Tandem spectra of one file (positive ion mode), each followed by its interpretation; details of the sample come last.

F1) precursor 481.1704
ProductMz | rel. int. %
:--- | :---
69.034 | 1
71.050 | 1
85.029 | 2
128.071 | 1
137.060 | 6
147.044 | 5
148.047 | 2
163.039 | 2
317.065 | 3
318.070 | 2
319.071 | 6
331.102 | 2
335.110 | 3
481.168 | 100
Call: Fragments with one fitting formula: 128.071 C6H10NO2+, 85.029 C4H5O2+, 71.050 C4H7O+, 69.034 C4H5O+. CE 27.5.

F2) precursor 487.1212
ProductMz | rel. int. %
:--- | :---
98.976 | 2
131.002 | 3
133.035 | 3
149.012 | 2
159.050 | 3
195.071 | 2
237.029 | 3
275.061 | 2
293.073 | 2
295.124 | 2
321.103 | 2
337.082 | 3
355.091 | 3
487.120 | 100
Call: Not annotated. CE 27.5.

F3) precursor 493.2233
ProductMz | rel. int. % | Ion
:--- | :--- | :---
91.055 | 7 | C7H7+
103.055 | 5 | C8H7+
119.049 | 5 | C8H7O+
122.037 | 9 | 
131.049 | 8 | C9H7O+
137.060 | 100 | C8H9O2+
151.075 | 24 | C9H11O2+
163.075 | 17 | C10H11O2+
195.081 | 6 | C14H11O+
227.107 | 7 | C15H15O2+
255.102 | 8 | C16H15O3+
285.112 | 6 | C17H17O4+
287.128 | 20 | C17H19O4+
351.159 | 6 | C22H23O4+
Call: Best ion formula, uncertain: C29H33O7+. CE 27.5.

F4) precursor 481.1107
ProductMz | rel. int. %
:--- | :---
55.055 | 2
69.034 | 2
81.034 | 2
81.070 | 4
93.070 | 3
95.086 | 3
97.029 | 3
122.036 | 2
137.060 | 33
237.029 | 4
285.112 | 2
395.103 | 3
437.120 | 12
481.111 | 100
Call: Fragments with one fitting formula: 97.029 C5H5O2+, 95.086 C7H11+, 93.070 C7H9+, 81.070 C6H9+, 81.034 C5H5O+. CE 27.5.

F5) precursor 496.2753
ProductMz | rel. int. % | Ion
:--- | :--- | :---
61.029 | 7 | C2H5O2+
69.034 | 12 | C4H5O+
79.055 | 6 | C6H7+
81.071 | 86 | C6H9+
85.029 | 100 | C4H5O2+
91.039 | 5 | C3H7O3+
95.086 | 7 | C7H11+
97.029 | 21 | C5H5O2+
109.029 | 8 | C6H5O2+
127.039 | 29 | C6H7O3+
137.133 | 32 | C10H17+
145.050 | 60 | C6H9O4+
163.060 | 38 | C6H11O5+
325.113 | 12 | C12H21O10+
Call: Tentatively Jasminoside N, CC(C)=CCCC(C)=CCOC1OC(COC2OC(CO)C(O)C(O)C2O)C(O)C(O)C1O or a related isomer (C22H38O11, [M+NH4]+). CE 27.5.
Structure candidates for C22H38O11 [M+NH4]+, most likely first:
Jasminoside N, CC(C)=CCCC(C)=CCOC1OC(COC2OC(CO)C(O)C(O)C2O)C(O)C(O)C1O 12%
C=CC(C)(CCC=C(C)C)OC1OC(CO)C(OC2OC(CO)C(O)C(O)C2O)C(O)C1O 9%
CC(C)=CCCC(C)=CCOC1OC(CO)C(OC2OC(CO)C(O)C(O)C2O)C(O)C1O 6%
C=CC(C)(CCC=C(C)C)OC1OC(COC2OC(CO)C(O)C(O)C2O)C(O)C(O)C1O (in silico) 3%
none of these 70%

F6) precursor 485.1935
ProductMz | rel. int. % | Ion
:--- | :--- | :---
81.071 | 4 | C6H9+
91.055 | 3 | 
93.071 | 5 | C7H9+
107.086 | 7 | C8H11+
119.049 | 3 | 
135.117 | 5 | C10H15+
147.044 | 7 | C9H7O2+
187.037 | 22 | C9H8NaO3+
313.266 | 3 | 
321.146 | 100 | C19H22NaO3+
441.204 | 3 | 
485.194 | 89 | C28H30NaO6+ precursor
Call: Ion C28H30NaO6+, likely [M+Na]+ of C28H30O6; structure open. CE 27.5.

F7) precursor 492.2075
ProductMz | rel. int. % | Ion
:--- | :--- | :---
57.034 | 7 | C3H5O+
61.029 | 11 | C2H5O2+
69.034 | 21 | C4H5O+
85.029 | 100 | C4H5O2+
91.040 | 5 | C3H7O3+
97.029 | 17 | C5H5O2+
99.044 | 7 | C5H7O2+
105.070 | 6 | C8H9+
109.029 | 5 | C6H5O2+
123.044 | 23 | C7H7O2+
127.039 | 25 | C6H7O3+
145.050 | 44 | C6H9O4+
151.076 | 45 | C9H11O2+
163.060 | 49 | C6H11O5+
Call: [M+NH4]+ of C21H30O12; probably C=CCc1ccc(OC2OC(COC3OC(CO)C(O)C(O)C3O)C(O)C(O)C2O)c(O)c1 or a near isomer. Likely class: Organooxygen compounds. CE 27.5.

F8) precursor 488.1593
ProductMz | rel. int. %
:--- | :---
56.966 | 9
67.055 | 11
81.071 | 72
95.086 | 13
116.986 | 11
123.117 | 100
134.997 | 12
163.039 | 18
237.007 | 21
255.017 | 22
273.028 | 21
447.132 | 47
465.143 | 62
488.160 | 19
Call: Fragments with one fitting formula: 123.117 C9H15+, 95.086 C7H11+, 81.071 C6H9+. CE 27.5.

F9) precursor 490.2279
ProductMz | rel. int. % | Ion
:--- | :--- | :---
57.034 | 10 | C3H5O+
69.034 | 6 | C4H5O+
71.050 | 54 | C4H7O+
81.034 | 4 | C5H5O+
83.050 | 13 | C5H7O+
85.029 | 100 | C4H5O2+
111.044 | 5 | C6H7O2+
127.039 | 9 | C6H7O3+
129.055 | 31 | C6H9O3+
137.060 | 6 | C8H9O2+
145.050 | 9 | C6H9O4+
163.060 | 20 | C6H11O5+
165.091 | 13 | C10H13O2+
255.086 | 13 | C12H15O6+
Call: Tentatively Eugenol rutinoside, C=CCc1ccc(OC2OC(COC3OC(C)C(O)C(O)C3O)C(O)C(O)C2O)c(OC)c1 or a related isomer (C22H32O11, [M+NH4]+). CE 27.5.
Structure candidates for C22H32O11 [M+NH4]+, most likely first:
Eugenol rutinoside, C=CCc1ccc(OC2OC(COC3OC(C)C(O)C(O)C3O)C(O)C(O)C2O)c(OC)c1 35%
none of these 65%

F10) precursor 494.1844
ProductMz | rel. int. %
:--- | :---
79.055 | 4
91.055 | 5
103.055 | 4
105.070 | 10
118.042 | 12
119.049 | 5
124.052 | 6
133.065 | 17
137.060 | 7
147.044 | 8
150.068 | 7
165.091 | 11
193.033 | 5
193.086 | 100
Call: Formula candidates: C24H32NO8S+ (score 0.79, explains 96%). Under C24H32NO8S+: peaks explained: 193.086 C11H13O3+, 193.033 C10H9O2S+, 165.091 C10H13O2+, 147.044 C9H7O2+, 137.060 C8H9O2+, 133.065 C9H9O+, 119.049 C8H7O+, 105.070 C8H9+, 103.055 C8H7+, 91.055 C7H7+. CE 27.5.

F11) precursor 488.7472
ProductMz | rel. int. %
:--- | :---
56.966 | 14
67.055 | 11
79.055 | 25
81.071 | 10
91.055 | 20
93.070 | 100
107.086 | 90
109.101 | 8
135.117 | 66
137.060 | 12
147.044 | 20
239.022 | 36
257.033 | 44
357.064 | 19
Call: Fragments with one fitting formula: 135.117 C10H15+, 109.101 C8H13+, 107.086 C8H11+, 93.070 C7H9+, 91.055 C7H7+, 81.071 C6H9+, 79.055 C6H7+. CE 27.5.

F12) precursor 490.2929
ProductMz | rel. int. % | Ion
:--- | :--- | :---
55.055 | 6 | C4H7+
57.034 | 6 | C3H5O+
58.066 | 29 | C3H8N+
67.055 | 25 | C5H7+
69.071 | 6 | C5H9+
79.055 | 13 | C6H7+
81.071 | 22 | C6H9+
91.055 | 6 | C7H7+
93.070 | 14 | C7H9+
95.086 | 17 | C7H11+
107.086 | 6 | C8H11+
109.102 | 6 | C8H13+
121.101 | 5 | C9H13+
335.258 | 100 | C21H35O3+
Call: Ion C24H45NO7P+, likely [M+H]+ of C24H44NO7P; structure open. Likely class: Glycerophospholipids. CE 27.5.
Structure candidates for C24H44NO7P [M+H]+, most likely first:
CCC=CCC=CCC=CCCCCCCCC(=O)OCC(O)COP(=O)(O)OCCNC (in silico) 11%
CCC=CCC=CCC=CCCCCCCCC(=O)OC(CO)COP(=O)(O)OCCNC (in silico) 5%
none of these 84%

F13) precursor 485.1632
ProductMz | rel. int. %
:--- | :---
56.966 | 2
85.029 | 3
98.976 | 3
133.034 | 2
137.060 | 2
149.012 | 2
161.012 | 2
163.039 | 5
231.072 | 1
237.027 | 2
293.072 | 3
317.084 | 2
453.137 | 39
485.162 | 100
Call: Mass differences fit CH4O to 453.137. Fragments with one fitting formula: 85.029 C4H5O2+. CE 27.5.

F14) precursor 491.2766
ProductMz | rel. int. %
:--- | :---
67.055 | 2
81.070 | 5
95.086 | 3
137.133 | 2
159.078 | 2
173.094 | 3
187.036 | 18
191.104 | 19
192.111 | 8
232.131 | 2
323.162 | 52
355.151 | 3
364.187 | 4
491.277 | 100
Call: Fragments with one fitting formula: 95.086 C7H11+, 81.070 C6H9+. Formula candidates: C29H40NaO5+ (score 0.18, explains 74%). CE 27.5.

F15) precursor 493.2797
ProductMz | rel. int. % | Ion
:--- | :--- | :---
55.055 | 23 | C4H7+
67.055 | 29 | C5H7+
79.055 | 33 | C6H7+
81.034 | 44 | C5H5O+
81.071 | 35 | C6H9+
83.086 | 24 | C6H11+
85.029 | 25 | C4H5O2+
91.055 | 31 | C7H7+
93.070 | 30 | C7H9+
95.050 | 24 | C6H7O+
105.070 | 24 | C8H9+
193.122 | 43 | C12H17O2+
211.133 | 46 | C12H19O3+
493.279 | 100 | C27H41O8+ precursor
Call: Best ion formula, uncertain: C27H41O8+. CE 27.5.

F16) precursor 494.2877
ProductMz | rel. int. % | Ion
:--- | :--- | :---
55.055 | 21 | C4H7+
67.055 | 58 | C5H7+
69.071 | 21 | C5H9+
71.086 | 28 | C5H11+
79.055 | 29 | C6H7+
81.071 | 74 | C6H9+
91.055 | 20 | C7H7+
93.070 | 32 | C7H9+
95.086 | 51 | C7H11+
99.081 | 24 | C6H11O+
279.232 | 24 | C18H31O2+
322.274 | 40 | C20H36NO2+
335.258 | 74 | C21H35O3+
353.268 | 100 | C21H37O4+
Call: Ion C23H45NO8P+, likely [M+H]+ of C23H44NO8P; structure open. CE 27.5.

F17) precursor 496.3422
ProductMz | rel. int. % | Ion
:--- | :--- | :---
67.055 | 19 | C5H7+
81.070 | 37 | C6H9+
89.061 | 7 | 
91.055 | 9 | C7H7+
93.071 | 13 | C7H9+
95.050 | 11 | C6H7O+
107.086 | 9 | C8H11+
109.065 | 11 | C7H9O+
109.102 | 83 | C8H13+
123.117 | 10 | C9H15+
133.101 | 9 | C10H13+
137.133 | 16 | C10H17+
151.112 | 100 | C10H15O+
283.175 | 9 | 
Call: Best ion formula, uncertain: C31H46NO4+. CE 27.5.

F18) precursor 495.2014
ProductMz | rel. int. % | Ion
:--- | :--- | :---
81.071 | 13 | C6H9+
83.050 | 10 | C5H7O+
91.055 | 9 | C7H7+
93.070 | 8 | C7H9+
95.086 | 9 | C7H11+
97.065 | 14 | C6H9O+
107.086 | 39 | C8H11+
109.065 | 15 | C7H9O+
119.049 | 7 | C8H7O+
121.101 | 15 | C9H13+
125.096 | 100 | C8H13O+
139.112 | 61 | C9H15O+
149.096 | 27 | C10H13O+
167.107 | 95 | C10H15O2+
Call: Best ion formula, uncertain: C28H31O8+. CE 27.5.

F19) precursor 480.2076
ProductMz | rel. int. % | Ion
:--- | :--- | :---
57.034 | 10 | C3H5O+
69.034 | 10 | C4H5O+
71.050 | 75 | C4H7O+
75.045 | 5 | C3H7O2+
83.050 | 9 | C5H7O+
85.029 | 100 | C4H5O2+
111.044 | 5 | C6H7O2+
127.039 | 5 | C6H7O3+
129.055 | 50 | C6H9O3+
137.060 | 24 | C8H9O2+
147.065 | 28 | C6H11O4+
164.092 | 10 | C6H14NO4+
179.070 | 10 | C10H11O3+
247.097 | 9 | C14H15O4+
Call: [M+NH4]+ of C20H30O12; probably Verbasoside, CC1OC(OC2C(O)C(CO)OC(OCCc3ccc(O)c(O)c3)C2O)C(O)C(O)C1O or a near isomer. CE 27.5.
Structure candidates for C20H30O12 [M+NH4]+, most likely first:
Forsythoside E, CC1OC(OCC2OC(OCCc3ccc(O)c(O)c3)C(O)C(O)C2O)C(O)C(O)C1O 20%
CC1OC(OC2C(OCCc3ccc(O)c(O)c3)OC(CO)C(O)C2O)C(O)C(O)C1O 11%
Verbasoside, CC1OC(OC2C(O)C(CO)OC(OCCc3ccc(O)c(O)c3)C2O)C(O)C(O)C1O 11%
none of these 58%

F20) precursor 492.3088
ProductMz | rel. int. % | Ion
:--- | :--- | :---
55.055 | 9 | C4H7+
57.034 | 6 | C3H5O+
58.066 | 20 | C3H8N+
67.055 | 20 | C5H7+
69.071 | 12 | C5H9+
79.055 | 5 | C6H7+
81.071 | 19 | C6H9+
83.086 | 6 | C6H11+
91.055 | 3 | 
93.070 | 5 | C7H9+
95.086 | 14 | C7H11+
109.102 | 5 | C8H13+
156.042 | 3 | 
337.274 | 100 | C21H37O3+
Call: Ion C24H47NO7P+, likely [M+H]+ of C24H46NO7P; structure open. Likely class: Glycerophospholipids. CE 27.5.
Structure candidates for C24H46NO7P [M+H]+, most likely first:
CCCCCC=CCC=CCCCCCCCC(=O)OC(CO)COP(=O)(O)OCCNC (in silico) 9%
CCCCCC=CCC=CCCCCCCCC(=O)OCC(O)COP(=O)(O)OCCNC (in silico) 6%
none of these 85%

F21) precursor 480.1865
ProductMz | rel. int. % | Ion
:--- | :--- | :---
69.034 | 4 | C4H5O+
73.029 | 4 | 
85.029 | 13 | C4H5O2+
91.055 | 3 | 
93.071 | 5 | C7H9+
97.029 | 5 | C5H5O2+
111.044 | 9 | C6H7O2+
121.065 | 100 | C8H9O+
127.039 | 4 | C6H7O3+
138.091 | 12 | 
139.039 | 23 | C7H7O3+
145.049 | 4 | 
181.050 | 7 | C9H9O4+
300.144 | 34 | C14H22NO6+
Call: Best ion formula, uncertain: C23H30NO10+. CE 27.5.

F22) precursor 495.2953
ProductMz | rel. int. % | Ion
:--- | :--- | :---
67.055 | 29 | C5H7+
79.055 | 30 | C6H7+
81.034 | 74 | C5H5O+
81.071 | 37 | C6H9+
83.086 | 25 | C6H11+
85.029 | 38 | C4H5O2+
91.055 | 38 | C7H7+
93.070 | 21 | C7H9+
95.050 | 32 | C6H7O+
105.070 | 27 | C8H9+
119.086 | 25 | C9H11+
193.122 | 65 | C12H17O2+
211.133 | 89 | C12H19O3+
495.295 | 100 | C27H43O8+ precursor
Call: Best ion formula, uncertain: C27H43O8+. CE 27.5.

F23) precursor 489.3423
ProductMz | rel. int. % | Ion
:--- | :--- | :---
67.055 | 27 | C5H7+
69.071 | 45 | C5H9+
81.071 | 100 | C6H9+
85.029 | 26 | C4H5O2+
93.070 | 34 | C7H9+
95.086 | 69 | C7H11+
107.086 | 34 | C8H11+
109.101 | 47 | C8H13+
123.117 | 46 | C9H15+
135.117 | 26 | C10H15+
149.133 | 27 | C11H17+
209.190 | 27 | C14H25O+
291.268 | 30 | C20H35O+
309.279 | 54 | C20H37O2+
Call: Ion C26H49O8+, likely [M+H]+ of C26H48O8; structure open. CE 27.5.

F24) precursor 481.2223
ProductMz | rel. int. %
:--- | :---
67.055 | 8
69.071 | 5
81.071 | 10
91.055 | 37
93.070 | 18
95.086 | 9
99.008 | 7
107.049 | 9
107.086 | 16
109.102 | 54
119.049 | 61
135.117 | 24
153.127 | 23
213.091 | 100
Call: Formula candidates: C28H33O7+ (score 0.89, explains 91%). Under C28H33O7+: fragments: 213.091 C14H13O2+, 153.127 C10H17O+, 135.117 C10H15+, 119.049 C8H7O+, 109.102 C8H13+, 107.086 C8H11+, 107.049 C7H7O+, 99.008 C4H3O3+, 95.086 C7H11+, 93.070 C7H9+, 91.055 C7H7+, 81.071 C6H9+, 69.071 C5H9+, 67.055 C5H7+. CE 27.5.

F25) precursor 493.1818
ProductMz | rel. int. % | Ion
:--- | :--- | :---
85.029 | 4 | C4H5O2+
162.055 | 5 | C9H8NO2+
189.065 | 4 | C10H9N2O2+
215.082 | 6 | C12H11N2O2+
215.118 | 4 | 
229.097 | 8 | C13H13N2O2+
243.113 | 3 | 
257.092 | 6 | C14H13N2O3+
257.129 | 5 | C15H17N2O2+
271.108 | 4 | 
285.123 | 9 | C16H17N2O3+
303.134 | 3 | 
313.118 | 18 | C17H17N2O4+
331.129 | 100 | C17H19N2O5+
Call: Ion C23H29N2O10+, likely [M+H]+ of C23H28N2O10; structure open. CE 27.5.

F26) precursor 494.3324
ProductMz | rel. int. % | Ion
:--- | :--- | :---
60.045 | 84 | 
67.055 | 8 | C5H7+
69.034 | 10 | C4H5O+
81.071 | 10 | C6H9+
85.029 | 25 | C4H5O2+
95.086 | 8 | C7H11+
97.029 | 7 | C5H5O2+
127.039 | 7 | C6H7O3+
211.169 | 13 | C13H23O2+
278.248 | 7 | 
296.258 | 10 | 
314.269 | 14 | C18H36NO3+
332.279 | 100 | C18H38NO4+
494.332 | 87 | C24H48NO9+ precursor
Call: Best ion formula, uncertain: C24H48NO9+. The call may need more than this one scan. CE 27.5.

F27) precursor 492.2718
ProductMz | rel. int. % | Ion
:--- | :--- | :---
67.055 | 37 | C5H7+
79.055 | 29 | C6H7+
81.071 | 41 | C6H9+
91.055 | 19 | C7H7+
93.070 | 28 | C7H9+
95.086 | 22 | C7H11+
105.070 | 15 | C8H9+
107.086 | 20 | C8H11+
109.102 | 17 | C8H13+
179.143 | 15 | C12H19O+
277.216 | 16 | C18H29O2+
320.258 | 15 | 
333.242 | 23 | C21H33O3+
351.253 | 100 | C21H35O4+
Call: Best ion formula, uncertain: C23H43NO8P+. CE 27.5.

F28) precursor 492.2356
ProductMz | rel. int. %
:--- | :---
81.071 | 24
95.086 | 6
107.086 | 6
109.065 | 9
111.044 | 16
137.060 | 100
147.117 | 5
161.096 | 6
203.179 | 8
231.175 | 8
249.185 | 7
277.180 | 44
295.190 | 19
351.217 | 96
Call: Mass differences fit C2H8NO4P to 351.217. Fragments with one fitting formula: 147.117 C11H15+, 111.044 C6H7O2+, 109.065 C7H9O+, 107.086 C8H11+, 95.086 C7H11+, 81.071 C6H9+. Formula candidates: C22H39NO9P+ (score 0.37, explains 100%). CE 27.5.

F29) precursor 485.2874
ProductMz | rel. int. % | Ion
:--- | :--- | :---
55.055 | 3 | 
57.034 | 6 | C3H5O+
57.071 | 22 | C4H9+
67.055 | 5 | C5H7+
69.071 | 5 | C5H9+
71.086 | 15 | C5H11+
81.071 | 8 | C6H9+
83.086 | 5 | C6H11+
85.102 | 8 | C6H13+
95.086 | 11 | C7H11+
98.985 | 4 | 
109.102 | 5 | C8H13+
147.044 | 2 | 
313.273 | 100 | C19H37O3+
Call: Tentatively the lipid LPG 16:0 (C22H45O9P, [M+H]+). CE 27.5.

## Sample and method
Source given for the study: Michelia maudiae
Instrument: Q Exactive
Project: Reference metabolome of Michelia maudiae, several tissues, redundant spectra removed
